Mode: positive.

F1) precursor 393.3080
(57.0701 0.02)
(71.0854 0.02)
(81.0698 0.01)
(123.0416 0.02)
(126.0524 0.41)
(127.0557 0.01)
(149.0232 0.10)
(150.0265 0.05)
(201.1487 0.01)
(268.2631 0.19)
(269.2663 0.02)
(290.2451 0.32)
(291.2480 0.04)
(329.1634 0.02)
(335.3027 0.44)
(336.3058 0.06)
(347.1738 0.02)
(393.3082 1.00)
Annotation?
[M+Na]+ of C21H42N2O3; probably Myristamidopropyl betaine, CCCCCCCCCCCCCC(=O)NCCC[N+](C)(C)CC(=O)[O-] or a near isomer. Likely class: Carboxylic acids and derivatives. Estimated probability 0.72. Elutes at 5.8 min.
Ranked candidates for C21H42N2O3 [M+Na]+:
  Myristamidopropyl betaine, CCCCCCCCCCCCCC(=O)NCCC[N+](C)(C)CC(=O)[O-] (72%)
  other (28%)

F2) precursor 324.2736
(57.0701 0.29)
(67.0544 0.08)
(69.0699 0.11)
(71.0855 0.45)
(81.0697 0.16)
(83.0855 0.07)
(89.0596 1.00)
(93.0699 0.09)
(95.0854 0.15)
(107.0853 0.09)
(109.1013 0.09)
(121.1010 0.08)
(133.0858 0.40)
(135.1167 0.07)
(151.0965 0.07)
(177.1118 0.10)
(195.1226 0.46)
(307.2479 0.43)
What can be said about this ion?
Assigned ions: 195.1226 C8H19O5+, 89.0596 C4H9O2+, 71.0855 C5H11+. [M+NH4]+ of C16H34O5; best candidate, uncertain: CCCCCCCCOCCOCCOCCOCCO. Likely class: Organooxygen compounds. Estimated probability 0.64. Elutes at 5.7 min.
Ranked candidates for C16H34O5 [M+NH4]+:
  CCCCCCCCOCCOCCOCCOCCO (64%)
  other (36%)

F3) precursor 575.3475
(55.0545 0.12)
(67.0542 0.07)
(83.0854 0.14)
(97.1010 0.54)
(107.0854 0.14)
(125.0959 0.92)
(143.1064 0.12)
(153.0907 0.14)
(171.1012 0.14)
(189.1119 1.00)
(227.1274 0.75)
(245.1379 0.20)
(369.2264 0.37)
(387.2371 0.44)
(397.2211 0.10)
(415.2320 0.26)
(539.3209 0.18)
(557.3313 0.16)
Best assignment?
Fragments with one fitting formula: 171.1012 C9H15O3+, 125.0959 C8H13O+, 107.0854 C8H11+, 97.1010 C7H13+, 83.0854 C6H11+. Elutes at 5.7 min.

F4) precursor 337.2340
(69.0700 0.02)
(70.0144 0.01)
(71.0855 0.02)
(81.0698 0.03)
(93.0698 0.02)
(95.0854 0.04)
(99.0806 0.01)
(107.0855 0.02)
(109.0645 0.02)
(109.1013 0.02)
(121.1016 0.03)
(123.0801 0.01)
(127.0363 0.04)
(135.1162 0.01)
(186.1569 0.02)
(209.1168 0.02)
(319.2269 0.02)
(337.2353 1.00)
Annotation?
C18H34NaO4+; most likely C18H34O4 as [M+Na]+. No structure assigned. A better scan would help confirm this. Estimated probability 0.86. Elutes at 5.8 min.

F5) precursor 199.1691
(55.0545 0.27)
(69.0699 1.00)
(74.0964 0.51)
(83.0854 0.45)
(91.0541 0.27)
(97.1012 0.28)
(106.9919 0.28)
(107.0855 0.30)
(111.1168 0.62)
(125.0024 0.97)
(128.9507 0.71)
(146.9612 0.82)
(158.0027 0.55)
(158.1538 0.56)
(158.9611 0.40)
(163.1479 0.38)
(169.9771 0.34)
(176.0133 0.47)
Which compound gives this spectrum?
Fragment formulas: 111.1168 C8H15+, 69.0699 C5H9+. Best ion formula, uncertain: C12H23O2+. May be an in-source fragment. Much of the strong signal is not assigned to this ion. Elutes at 5.7 min.

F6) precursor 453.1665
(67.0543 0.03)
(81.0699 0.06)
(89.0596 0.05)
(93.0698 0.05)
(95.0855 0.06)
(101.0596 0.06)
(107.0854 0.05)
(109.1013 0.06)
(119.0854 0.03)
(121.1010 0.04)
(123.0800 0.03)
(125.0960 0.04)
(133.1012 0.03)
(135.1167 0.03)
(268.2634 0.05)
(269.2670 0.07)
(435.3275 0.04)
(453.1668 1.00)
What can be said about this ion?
Best ion formula, uncertain: C24H30KO6+. A better scan would help confirm this. Estimated probability 0.72. Elutes at 5.8 min.

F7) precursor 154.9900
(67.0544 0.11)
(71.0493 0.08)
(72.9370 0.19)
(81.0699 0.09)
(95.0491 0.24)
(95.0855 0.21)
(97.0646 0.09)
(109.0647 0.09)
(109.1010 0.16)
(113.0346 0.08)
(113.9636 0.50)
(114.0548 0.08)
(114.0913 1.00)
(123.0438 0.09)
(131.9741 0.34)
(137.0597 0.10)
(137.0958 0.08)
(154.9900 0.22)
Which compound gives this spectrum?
Likely iron adduct ion: FeC4H7N2O+. A better scan would help confirm this. Estimated probability 0.94. Elutes at 5.7 min.

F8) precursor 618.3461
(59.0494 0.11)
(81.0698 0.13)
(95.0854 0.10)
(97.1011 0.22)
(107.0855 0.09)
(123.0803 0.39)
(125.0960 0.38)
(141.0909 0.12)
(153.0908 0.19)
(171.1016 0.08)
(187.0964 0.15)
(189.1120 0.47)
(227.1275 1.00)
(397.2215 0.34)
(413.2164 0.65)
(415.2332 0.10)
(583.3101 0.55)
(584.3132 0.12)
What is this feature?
Best ion formula, uncertain: C30H52NO12+. This ion alone may not settle the call. Estimated probability 0.61. Elutes at 5.6 min.

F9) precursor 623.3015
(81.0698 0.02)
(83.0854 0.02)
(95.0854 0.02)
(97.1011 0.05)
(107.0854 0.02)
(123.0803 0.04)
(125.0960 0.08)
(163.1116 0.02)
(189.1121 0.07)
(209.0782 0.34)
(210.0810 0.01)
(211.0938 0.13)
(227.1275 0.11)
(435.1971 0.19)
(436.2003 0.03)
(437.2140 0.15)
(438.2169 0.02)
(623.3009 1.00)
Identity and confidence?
Fragment formulas: 435.1971 C21H32NaO8+, 209.0782 C9H14NaO4+. Best ion formula, uncertain: C30H48NaO12+. Estimated probability 0.58. Elutes at 5.6 min.

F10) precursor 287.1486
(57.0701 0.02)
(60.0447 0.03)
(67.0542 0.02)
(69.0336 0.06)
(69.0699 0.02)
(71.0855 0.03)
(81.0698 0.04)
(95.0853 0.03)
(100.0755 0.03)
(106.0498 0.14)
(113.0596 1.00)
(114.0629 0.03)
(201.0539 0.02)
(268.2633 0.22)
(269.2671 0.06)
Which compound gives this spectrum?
Assigned ions: 113.0596 C6H9O2+, 69.0336 C4H5O+. [M+H]+ of C14H22O6; best candidate, uncertain: C=C(C)C(=O)OCCOCCOCCOC(=O)C(=C)C. Estimated probability 0.63. Elutes at 5.7 min.
Ranked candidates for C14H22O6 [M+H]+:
  C=C(C)C(=O)OCCOCCOCCOC(=O)C(=C)C (63%)
  other (37%)

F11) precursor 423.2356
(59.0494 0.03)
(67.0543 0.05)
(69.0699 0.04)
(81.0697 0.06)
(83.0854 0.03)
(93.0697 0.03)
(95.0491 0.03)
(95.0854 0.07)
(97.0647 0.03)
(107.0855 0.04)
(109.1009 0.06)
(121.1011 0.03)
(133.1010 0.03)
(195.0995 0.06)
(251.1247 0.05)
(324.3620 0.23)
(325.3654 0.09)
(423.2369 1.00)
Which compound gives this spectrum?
Fragments: 251.1247 C12H20NaO4+, 195.0995 C9H16NaO3+, 109.1009 C8H13+, 95.0854 C7H11+, 81.0697 C6H9+, 67.0543 C5H7+. C21H36NaO7+; most likely C21H36O7 as [M+Na]+. No structure assigned. Estimated probability 0.91. Elutes at 5.7 min.

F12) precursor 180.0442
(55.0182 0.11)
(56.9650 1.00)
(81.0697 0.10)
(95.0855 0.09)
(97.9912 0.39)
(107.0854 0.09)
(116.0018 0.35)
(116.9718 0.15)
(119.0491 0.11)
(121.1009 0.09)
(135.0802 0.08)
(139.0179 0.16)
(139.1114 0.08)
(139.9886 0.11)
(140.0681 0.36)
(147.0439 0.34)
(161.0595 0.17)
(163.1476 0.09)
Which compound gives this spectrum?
Fragments with one fitting formula: 55.0182 C3H3O+. Elutes at 5.7 min.

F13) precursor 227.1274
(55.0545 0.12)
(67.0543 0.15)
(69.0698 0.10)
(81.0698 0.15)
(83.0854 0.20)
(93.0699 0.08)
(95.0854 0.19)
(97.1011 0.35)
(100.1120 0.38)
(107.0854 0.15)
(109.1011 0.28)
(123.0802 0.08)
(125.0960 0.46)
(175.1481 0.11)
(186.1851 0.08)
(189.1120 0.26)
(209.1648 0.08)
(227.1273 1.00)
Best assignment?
C12H19O4+; most likely C12H18O4 as [M+H]+. No structure assigned. Estimated probability 0.81. Elutes at 5.8 min.

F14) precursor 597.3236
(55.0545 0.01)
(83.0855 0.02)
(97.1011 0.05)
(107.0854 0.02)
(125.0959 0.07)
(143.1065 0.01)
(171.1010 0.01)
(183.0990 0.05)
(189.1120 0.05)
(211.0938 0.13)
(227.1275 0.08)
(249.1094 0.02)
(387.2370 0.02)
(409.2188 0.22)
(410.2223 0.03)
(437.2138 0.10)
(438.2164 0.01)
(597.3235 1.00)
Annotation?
Peaks explained: 437.2138 C21H34NaO8+, 409.2188 C20H34NaO7+, 227.1275 C12H19O4+, 211.0938 C9H16NaO4+, 183.0990 C8H16NaO3+, 125.0959 C8H13O+. Best ion formula, uncertain: C29H50NaO11+. Elutes at 5.7 min.

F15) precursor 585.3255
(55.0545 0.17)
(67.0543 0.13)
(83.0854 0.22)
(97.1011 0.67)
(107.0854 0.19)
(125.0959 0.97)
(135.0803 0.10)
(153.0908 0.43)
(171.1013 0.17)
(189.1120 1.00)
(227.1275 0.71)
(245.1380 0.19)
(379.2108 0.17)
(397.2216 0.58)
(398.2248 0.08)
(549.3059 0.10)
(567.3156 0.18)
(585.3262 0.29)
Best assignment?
Fragments: 189.1120 C9H17O4+, 125.0959 C8H13O+. Best ion formula, uncertain: C30H49O11+. Elutes at 5.8 min.

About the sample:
Mass spectrometer: Q Exactive
Preparation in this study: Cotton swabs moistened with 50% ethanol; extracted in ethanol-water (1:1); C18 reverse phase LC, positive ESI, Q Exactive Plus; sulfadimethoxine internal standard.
Method: C18 positive ESI Q Exactive Plus
Run type: pooled QC
Title: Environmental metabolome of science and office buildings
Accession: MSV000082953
